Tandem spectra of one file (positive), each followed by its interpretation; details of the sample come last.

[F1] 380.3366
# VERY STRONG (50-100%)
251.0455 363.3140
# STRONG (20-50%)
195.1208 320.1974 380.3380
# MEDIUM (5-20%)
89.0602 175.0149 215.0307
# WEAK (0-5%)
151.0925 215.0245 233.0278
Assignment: Ion formula probably C20H46NO5+. This scan alone may not settle the call. RT = 108 s

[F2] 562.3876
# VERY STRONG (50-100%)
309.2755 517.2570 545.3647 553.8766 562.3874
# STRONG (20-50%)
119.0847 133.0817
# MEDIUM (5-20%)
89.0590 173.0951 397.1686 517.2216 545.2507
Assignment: Neutral losses: NH3 to 545.3647. Fragments with one fitting formula: 89.0590 C4H9O2+. Often a marker: 89.0590 (polyethylene glycol unit); isomers are possible. No formula scored well. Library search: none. RT = 109 s

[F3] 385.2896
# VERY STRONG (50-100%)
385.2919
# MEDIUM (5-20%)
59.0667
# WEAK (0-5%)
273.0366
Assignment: Ion formula probably C20H42NaO5+. Another ion of the same compound would help confirm this. RT = 108 s

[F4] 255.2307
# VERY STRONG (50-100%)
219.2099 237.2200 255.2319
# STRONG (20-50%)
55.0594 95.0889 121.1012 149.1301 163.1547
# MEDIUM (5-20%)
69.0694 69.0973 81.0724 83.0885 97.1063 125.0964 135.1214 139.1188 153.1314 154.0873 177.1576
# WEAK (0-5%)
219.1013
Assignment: Ion C16H31O2+, likely [M+H]+ of C16H30O2; structure open. RT = 123 s.
Peak formulas, by exact mass: 69.0694 C5H9+; 121.1012 C9H13+; 125.0964 C8H13O+; 219.2099 C16H27+; 237.2200 C16H29O+; 255.2319 precursor

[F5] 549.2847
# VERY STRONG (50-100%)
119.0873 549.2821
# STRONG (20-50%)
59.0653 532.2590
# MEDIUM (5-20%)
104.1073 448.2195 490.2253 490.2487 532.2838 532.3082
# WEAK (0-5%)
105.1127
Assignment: Neutral losses: NH3 to 532.2590. Fragments with one fitting formula: 104.1073 C5H14NO+. Often a marker: 104.1073 (choline); isomers are possible. No formula scored well. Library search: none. RT = 114 s

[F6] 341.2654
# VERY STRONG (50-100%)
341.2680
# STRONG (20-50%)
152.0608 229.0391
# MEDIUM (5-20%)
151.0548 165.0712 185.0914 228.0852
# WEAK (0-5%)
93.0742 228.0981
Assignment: Ion formula C18H38NaO4+; adduct and structure open. Another ion of the same compound would help confirm this. RT = 110 s

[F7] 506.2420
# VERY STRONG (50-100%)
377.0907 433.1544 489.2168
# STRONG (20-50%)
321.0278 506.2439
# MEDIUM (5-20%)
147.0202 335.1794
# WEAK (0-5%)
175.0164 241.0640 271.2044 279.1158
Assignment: Ion C23H42NO7P2+, likely [M+NH4]+ of C23H38O7P2; structure open. RT = 123 s.
Peak formulas, by exact mass: 147.0202 C5H8O3P+; 321.0278 C11H15O7P2+; 377.0907 C15H23O7P2+; 433.1544 C19H31O7P2+; 489.2168 C23H39O7P2+; 506.2439 precursor
Candidates for C23H38O7P2 [M+NH4]+, with the chance of each: CC(C)(C)c1cc(C(C)(C)C)c(OP2OCC3(CO2)COP(=O)(O)OC3)c(C(C)(C)C)c1 (in silico) (0.18); other (0.82)

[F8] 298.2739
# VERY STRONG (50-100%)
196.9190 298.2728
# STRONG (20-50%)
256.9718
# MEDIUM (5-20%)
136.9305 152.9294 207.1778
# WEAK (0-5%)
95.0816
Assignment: Ion formula probably C18H36NO2+. RT = 112 s

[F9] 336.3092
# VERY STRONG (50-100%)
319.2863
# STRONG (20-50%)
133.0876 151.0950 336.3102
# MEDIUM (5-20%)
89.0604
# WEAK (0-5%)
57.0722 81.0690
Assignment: [M+NH4]+ of C18H38O4; a weak lead is Triethylene Glycol Monododecyl Ether, CCCCCCCCCCCCOCCOCCOCCO or something close to it. Likely class: Organooxygen compounds. RT = 110 s.
Peak formulas, by exact mass: 319.2863 C18H39O4+; 336.3102 precursor
Candidates for C18H38O4 [M+NH4]+, with the chance of each: Triethylene Glycol Monododecyl Ether, CCCCCCCCCCCCOCCOCCOCCO (0.66); 2-[2-[2-(10-methylundecoxy)ethoxy]ethoxy]ethanol, CC(C)CCCCCCCCCOCCOCCOCCO (0.07); 2-[2-[2-(3-methylundecoxy)ethoxy]ethoxy]ethanol, CCCCCCCCC(C)CCOCCOCCOCCO (0.04); 2-[2-[2-(9-methylundecoxy)ethoxy]ethoxy]ethanol, CCC(C)CCCCCCCCOCCOCCOCCO (0.04); other (0.19)

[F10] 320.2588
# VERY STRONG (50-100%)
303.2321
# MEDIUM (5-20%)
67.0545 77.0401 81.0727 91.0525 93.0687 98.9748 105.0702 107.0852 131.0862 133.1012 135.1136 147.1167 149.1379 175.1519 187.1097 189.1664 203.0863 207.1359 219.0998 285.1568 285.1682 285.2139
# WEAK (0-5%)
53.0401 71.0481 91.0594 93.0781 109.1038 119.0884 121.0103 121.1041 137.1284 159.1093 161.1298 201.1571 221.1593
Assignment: Ion formula probably C20H34NO2+. RT = 102 s.
Peak formulas, by exact mass: 67.0545 C5H7+; 93.0687 C7H9+; 105.0702 C8H9+; 107.0852 C8H11+; 131.0862 C10H11+; 133.1012 C10H13+; 147.1167 C11H15+; 303.2321 C20H31O2+

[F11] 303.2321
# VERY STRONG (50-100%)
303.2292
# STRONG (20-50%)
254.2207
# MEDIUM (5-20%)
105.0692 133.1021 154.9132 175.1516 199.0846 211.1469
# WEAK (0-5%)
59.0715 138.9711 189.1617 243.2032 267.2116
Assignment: Neutral losses: 2 H2O to 267.2116. Fragments with one fitting formula: 133.1021 C10H13+, 105.0692 C8H9+. No formula scored well. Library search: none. RT = 102 s

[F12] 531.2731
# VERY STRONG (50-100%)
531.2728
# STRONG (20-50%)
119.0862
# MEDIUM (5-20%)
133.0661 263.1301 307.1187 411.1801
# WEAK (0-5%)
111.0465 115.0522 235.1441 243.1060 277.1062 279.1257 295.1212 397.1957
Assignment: Ion formula probably C33H39O6+. Another ion of the same compound would help confirm this. RT = 123 s.
Peak formulas, by exact mass: 119.0862 C9H11+; 307.1187 C16H19O6+; 397.1957 C31H25+; 411.1801 C24H27O6+; 531.2728 precursor

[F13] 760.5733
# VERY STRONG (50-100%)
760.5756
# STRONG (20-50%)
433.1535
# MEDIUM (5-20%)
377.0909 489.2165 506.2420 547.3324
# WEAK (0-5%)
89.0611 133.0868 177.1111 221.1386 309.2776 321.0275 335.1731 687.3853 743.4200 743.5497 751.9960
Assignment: Ion formula probably C38H82NO13+. RT = 122 s

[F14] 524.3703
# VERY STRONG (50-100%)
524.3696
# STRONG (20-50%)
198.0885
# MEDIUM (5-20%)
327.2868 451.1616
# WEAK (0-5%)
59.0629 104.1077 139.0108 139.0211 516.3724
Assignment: Ion formula probably C26H55NO7P+. This scan alone may not settle the call. RT = 113 s.
Peak formulas, by exact mass: 104.1077 C5H14NO+; 198.0885 C6H17NO4P+; 524.3696 precursor

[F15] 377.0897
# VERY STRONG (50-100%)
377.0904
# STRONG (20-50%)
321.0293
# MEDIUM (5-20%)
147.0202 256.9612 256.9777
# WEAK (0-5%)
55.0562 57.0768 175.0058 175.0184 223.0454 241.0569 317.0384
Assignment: Likely iron adduct ion: FeC17H23NO5+. RT = 123 s

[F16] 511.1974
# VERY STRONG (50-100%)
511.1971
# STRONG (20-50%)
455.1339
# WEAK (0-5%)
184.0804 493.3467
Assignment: Ion C23H38NaO7P2+, likely [M+Na]+ of C23H38O7P2; structure open. Another ion of the same compound would help confirm this. RT = 123 s.
Peak formulas, by exact mass: 455.1339 C19H30NaO7P2+; 511.1971 precursor

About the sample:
Source: Homo sapiens
Dose: 1 uM
Material: white adipose tissue
Time: 7 days
Method: positive ion mode
Title: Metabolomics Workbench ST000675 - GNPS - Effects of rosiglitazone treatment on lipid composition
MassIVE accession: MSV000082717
